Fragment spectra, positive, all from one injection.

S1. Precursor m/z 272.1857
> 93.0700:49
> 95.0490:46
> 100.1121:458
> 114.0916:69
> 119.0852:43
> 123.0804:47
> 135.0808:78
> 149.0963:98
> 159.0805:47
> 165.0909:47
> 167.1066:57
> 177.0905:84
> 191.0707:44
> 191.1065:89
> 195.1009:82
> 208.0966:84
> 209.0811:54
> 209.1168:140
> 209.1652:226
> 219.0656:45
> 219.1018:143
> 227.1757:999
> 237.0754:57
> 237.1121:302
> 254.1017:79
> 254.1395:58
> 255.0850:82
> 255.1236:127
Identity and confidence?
Best ion formula, uncertain: C14H26NO4+. The call may need more than this one scan. Much of the strong signal is not assigned to this ion. Retention 176 s.

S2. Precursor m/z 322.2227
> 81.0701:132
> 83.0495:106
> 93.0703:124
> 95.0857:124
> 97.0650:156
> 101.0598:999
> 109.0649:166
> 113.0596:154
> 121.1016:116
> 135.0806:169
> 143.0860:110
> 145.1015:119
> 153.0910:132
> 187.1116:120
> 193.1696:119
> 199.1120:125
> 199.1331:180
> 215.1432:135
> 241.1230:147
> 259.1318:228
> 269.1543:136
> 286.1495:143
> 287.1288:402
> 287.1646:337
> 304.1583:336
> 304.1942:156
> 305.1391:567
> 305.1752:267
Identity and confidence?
Best ion formula, uncertain: C15H32NO6+. Another ion of the same compound would help confirm this. Retention 392 s.

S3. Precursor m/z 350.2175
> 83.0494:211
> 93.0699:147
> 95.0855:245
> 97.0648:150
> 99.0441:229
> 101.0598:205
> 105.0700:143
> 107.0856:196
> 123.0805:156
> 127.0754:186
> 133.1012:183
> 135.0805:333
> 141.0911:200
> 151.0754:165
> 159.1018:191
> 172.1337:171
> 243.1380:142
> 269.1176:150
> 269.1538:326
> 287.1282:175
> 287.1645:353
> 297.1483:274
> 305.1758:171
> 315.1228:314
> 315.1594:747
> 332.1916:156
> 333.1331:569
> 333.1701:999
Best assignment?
Best ion formula, uncertain: C16H32NO7+. A better scan would help confirm this. Retention 402 s.

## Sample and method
Source given for the study: environmental samples
MS platform: Q Exactive
Study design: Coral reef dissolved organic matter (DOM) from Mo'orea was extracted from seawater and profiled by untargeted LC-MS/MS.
Setting: coral reef, Mo'orea
Material: seawater DOM (PPL extract)
Method: Q Exactive LC-MS/MS, PPL extract
Dataset: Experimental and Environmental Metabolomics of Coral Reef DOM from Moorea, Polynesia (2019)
